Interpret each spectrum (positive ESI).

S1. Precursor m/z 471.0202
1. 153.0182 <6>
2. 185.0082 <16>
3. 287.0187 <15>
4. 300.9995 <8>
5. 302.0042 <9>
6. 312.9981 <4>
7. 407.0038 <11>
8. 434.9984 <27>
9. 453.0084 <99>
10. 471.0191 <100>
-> Likely formula C21H10O13 ([M+H]+, ion C21H11O13+). Class: Tannins. Confidence 0.97. Observed at 116 s.
Possible structures for C21H10O13 [M+H]+ (probability): Valoneic acid dilactone, O=C(O)c1cc(O)c(O)c(O)c1Oc1cc2c(=O)oc3c(O)c(O)cc4c(=O)oc(c1O)c2c34: 0.13; none of these: 0.87

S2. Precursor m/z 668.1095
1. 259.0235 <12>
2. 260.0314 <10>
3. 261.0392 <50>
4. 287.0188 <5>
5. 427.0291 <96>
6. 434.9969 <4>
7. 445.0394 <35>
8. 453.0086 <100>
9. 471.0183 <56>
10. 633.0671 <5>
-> Peaks explained: 471.0183 C21H11O13+, 427.0291 C20H11O11+. Composition C27H26NO19+; not identified further. Class: Tannins. Confidence 0.99. Observed at 134 s.

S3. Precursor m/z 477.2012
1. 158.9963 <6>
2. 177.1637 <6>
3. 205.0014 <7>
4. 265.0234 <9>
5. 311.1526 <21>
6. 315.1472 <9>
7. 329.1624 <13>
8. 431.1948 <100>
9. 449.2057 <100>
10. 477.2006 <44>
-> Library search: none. Formula: undetermined. Mass differences fit CO to 449.2057, CH2O2 to 431.1948. Observed at 212 s.

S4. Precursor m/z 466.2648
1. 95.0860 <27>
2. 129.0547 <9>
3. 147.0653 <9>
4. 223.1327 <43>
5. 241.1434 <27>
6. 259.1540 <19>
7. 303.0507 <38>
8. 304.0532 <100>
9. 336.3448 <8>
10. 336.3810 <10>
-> Composition C21H40NO10+; not identified further. A better scan would help confirm this. Some main peaks are unassigned, so the spectrum may be mixed. Observed at 223 s.

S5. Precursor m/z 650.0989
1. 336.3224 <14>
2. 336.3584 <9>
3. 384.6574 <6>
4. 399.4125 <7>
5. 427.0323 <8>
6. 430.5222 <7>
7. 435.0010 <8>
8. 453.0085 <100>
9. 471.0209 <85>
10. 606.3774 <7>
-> Main product ions: 471.0209 C21H11O13+, 427.0323 C20H11O11+. Best ion formula, uncertain: C27H24NO18+. Class: Tannins. Confidence 0.54. Observed at 226 s.

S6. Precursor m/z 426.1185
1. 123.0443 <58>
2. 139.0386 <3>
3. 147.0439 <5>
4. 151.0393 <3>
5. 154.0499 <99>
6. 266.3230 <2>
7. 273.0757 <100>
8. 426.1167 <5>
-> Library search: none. Formula candidates: C22H20NO8+ (79% of fragment height); C23H24NO3S2+ (82% of fragment height). Under C22H20NO8+: main product ions: 273.0757 C15H13O5+, 154.0499 C7H8NO3+, 147.0439 C9H7O2+, 123.0443 C7H7O2+. Observed at 246 s.

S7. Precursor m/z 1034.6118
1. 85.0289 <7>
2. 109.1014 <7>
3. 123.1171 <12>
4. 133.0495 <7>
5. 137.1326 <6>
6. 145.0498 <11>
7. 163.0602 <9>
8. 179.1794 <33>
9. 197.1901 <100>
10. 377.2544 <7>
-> Likely formula C24H44O11 ([2M+NH4]+, ion C48H92NO22+). This ion alone may not settle the call. Confidence 0.89. Observed at 286 s.

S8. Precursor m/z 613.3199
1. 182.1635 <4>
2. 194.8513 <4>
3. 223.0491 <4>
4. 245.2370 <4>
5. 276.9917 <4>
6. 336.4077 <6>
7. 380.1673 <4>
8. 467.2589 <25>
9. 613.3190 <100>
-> Best ion formula, uncertain: C29H50NaO12+. This ion alone may not settle the call. Observed at 288 s.

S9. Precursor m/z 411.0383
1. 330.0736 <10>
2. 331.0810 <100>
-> [M+H]+ of C17H14O10S; a weak lead is Rhamnazin 3-O-sulfate, COc1cc(O)c2c(=O)c(OS(=O)(=O)O)c(-c3ccc(O)c(OC)c3)oc2c1 or something close to it. Class: Flavonoids. Confidence 0.51. Observed at 388 s.

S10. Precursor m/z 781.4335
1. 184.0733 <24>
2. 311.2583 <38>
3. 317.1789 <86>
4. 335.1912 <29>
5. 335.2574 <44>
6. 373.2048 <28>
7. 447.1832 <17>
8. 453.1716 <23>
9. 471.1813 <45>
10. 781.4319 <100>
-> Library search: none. Formula: undetermined. Observed at 507 s.

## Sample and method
Sample origin: Operculicarya decaryi
MS platform: Orbitrap Fusion
Study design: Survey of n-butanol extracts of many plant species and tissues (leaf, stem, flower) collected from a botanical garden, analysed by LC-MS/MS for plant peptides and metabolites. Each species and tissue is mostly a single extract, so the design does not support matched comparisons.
Setting: botanical garden, adult live plants
Material: leaf
Dataset: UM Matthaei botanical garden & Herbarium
Tags: Plant peptides
Accession: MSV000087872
